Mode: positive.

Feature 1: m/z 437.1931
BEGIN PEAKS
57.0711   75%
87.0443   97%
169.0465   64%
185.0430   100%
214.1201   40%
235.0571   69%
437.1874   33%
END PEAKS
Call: [M+Na]+ of C24H30O6; best candidate, uncertain: Eplerenone, COC(=O)C1CC2=CC(=O)CCC2(C)C23OC2CC2(C)C(CCC24CCC(=O)O4)C13. Likely class: Steroids and steroid derivatives. A better scan would help confirm this. (p = 0.60). Eluted at 759 s.
Ranked candidates for C24H30O6 [M+Na]+: Eplerenone, COC(=O)C1CC2=CC(=O)CCC2(C)C23OC2CC2(C)C(CCC24CCC(=O)O4)C13 0.60; none of these 0.40

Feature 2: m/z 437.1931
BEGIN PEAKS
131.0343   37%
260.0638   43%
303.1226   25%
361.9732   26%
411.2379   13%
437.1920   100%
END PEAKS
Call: Tentative composition C24H30NaO6+. A better scan would help confirm this. Eluted at 760 s.

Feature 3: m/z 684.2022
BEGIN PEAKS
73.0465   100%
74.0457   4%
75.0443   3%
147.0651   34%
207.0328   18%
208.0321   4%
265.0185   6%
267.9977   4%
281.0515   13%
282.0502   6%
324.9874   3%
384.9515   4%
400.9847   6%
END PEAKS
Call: Likely siloxane background ion. (p = 0.95). Eluted at 760 s.

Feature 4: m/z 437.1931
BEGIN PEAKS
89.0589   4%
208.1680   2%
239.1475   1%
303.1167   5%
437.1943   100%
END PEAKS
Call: Tentative composition C24H30NaO6+. A better scan would help confirm this. Eluted at 761 s.

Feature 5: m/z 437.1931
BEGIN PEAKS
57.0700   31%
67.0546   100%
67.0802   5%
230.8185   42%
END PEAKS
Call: [M+Na]+ of C24H30O6; best candidate, uncertain: Eplerenone, COC(=O)C1CC2=CC(=O)CCC2(C)C23OC2CC2(C)C(CCC24CCC(=O)O4)C13. A better scan would help confirm this. (p = 0.51). Eluted at 766 s.
Ranked candidates for C24H30O6 [M+Na]+: Eplerenone, COC(=O)C1CC2=CC(=O)CCC2(C)C23OC2CC2(C)C(CCC24CCC(=O)O4)C13 0.51; none of these 0.49

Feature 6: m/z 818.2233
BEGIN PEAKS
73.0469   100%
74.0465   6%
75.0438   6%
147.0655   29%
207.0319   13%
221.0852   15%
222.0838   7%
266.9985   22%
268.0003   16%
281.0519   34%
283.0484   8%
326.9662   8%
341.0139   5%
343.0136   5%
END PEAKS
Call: Likely siloxane background ion. (p = 0.95). Eluted at 767 s.

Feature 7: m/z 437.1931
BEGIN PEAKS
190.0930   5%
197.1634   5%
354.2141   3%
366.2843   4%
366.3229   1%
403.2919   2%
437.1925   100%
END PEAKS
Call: The ion is C24H30NaO6+. A better scan would help confirm this. Eluted at 769 s.

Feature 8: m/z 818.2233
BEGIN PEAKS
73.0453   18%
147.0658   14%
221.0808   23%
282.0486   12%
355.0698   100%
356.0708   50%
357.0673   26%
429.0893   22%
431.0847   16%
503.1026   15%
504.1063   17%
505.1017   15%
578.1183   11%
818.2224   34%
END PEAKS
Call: Likely siloxane background ion. (p = 0.95). Eluted at 770 s.

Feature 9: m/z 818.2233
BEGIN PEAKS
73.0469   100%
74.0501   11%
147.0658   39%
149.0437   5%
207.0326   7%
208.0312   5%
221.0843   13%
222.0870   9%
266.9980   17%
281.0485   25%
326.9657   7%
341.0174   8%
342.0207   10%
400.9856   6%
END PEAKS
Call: Likely siloxane background ion. (p = 0.95). Eluted at 770 s.

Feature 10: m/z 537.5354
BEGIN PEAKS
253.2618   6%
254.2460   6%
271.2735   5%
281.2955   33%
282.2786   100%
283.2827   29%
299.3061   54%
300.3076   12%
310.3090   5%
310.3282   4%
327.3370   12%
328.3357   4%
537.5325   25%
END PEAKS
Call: Tentatively N-[2-(hexadecanoylamino)ethyl]hexadecanamide, CCCCCCCCCCCCCCCC(=O)NCCNC(=O)CCCCCCCCCCCCCCC or a related isomer (C34H68N2O2, [M+H]+). Likely class: Fatty Acyls. (p = 0.66). Eluted at 772 s.
Ranked candidates for C34H68N2O2 [M+H]+: N-[2-(hexadecanoylamino)ethyl]hexadecanamide, CCCCCCCCCCCCCCCC(=O)NCCNC(=O)CCCCCCCCCCCCCCC 0.66; none of these 0.34

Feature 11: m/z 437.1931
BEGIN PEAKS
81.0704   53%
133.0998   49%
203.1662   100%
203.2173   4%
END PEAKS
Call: Tentative composition C24H30NaO6+. A better scan would help confirm this. Eluted at 772 s.

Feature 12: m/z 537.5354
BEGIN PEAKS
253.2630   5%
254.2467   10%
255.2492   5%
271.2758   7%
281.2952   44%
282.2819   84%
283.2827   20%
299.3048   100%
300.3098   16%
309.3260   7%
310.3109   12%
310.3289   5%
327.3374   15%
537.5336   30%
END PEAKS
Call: Tentatively N-[2-(hexadecanoylamino)ethyl]hexadecanamide, CCCCCCCCCCCCCCCC(=O)NCCNC(=O)CCCCCCCCCCCCCCC or a related isomer (C34H68N2O2, [M+H]+). (p = 0.64). Eluted at 773 s.
Ranked candidates for C34H68N2O2 [M+H]+: N-[2-(hexadecanoylamino)ethyl]hexadecanamide, CCCCCCCCCCCCCCCC(=O)NCCNC(=O)CCCCCCCCCCCCCCC 0.64; none of these 0.36

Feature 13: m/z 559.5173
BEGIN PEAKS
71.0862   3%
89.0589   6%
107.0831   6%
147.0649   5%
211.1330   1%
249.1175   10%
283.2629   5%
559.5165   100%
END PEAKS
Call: C34H68N2NaO2+; most likely C34H68N2O2 as [M+Na]+. No structure assigned. Another ion of the same compound would help confirm this. (p = 0.90). Eluted at 773 s.

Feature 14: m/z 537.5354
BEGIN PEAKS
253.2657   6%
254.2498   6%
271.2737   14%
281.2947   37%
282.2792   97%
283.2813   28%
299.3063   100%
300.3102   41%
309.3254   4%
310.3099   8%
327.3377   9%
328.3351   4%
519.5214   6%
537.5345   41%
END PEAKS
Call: Tentatively N-[2-(hexadecanoylamino)ethyl]hexadecanamide, CCCCCCCCCCCCCCCC(=O)NCCNC(=O)CCCCCCCCCCCCCCC or a related isomer (C34H68N2O2, [M+H]+). Likely class: Fatty Acyls. (p = 0.65). Eluted at 774 s.
Ranked candidates for C34H68N2O2 [M+H]+: N-[2-(hexadecanoylamino)ethyl]hexadecanamide, CCCCCCCCCCCCCCCC(=O)NCCNC(=O)CCCCCCCCCCCCCCC 0.65; none of these 0.35

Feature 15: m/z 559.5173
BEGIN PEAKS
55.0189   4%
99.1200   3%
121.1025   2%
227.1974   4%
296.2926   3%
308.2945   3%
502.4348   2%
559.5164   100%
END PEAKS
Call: The ion is C34H68N2NaO2+. Another ion of the same compound would help confirm this. Eluted at 774 s.

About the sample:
Sample origin: Tunicata
Instrument: 6545 Q-TOF LC/MS
Preparation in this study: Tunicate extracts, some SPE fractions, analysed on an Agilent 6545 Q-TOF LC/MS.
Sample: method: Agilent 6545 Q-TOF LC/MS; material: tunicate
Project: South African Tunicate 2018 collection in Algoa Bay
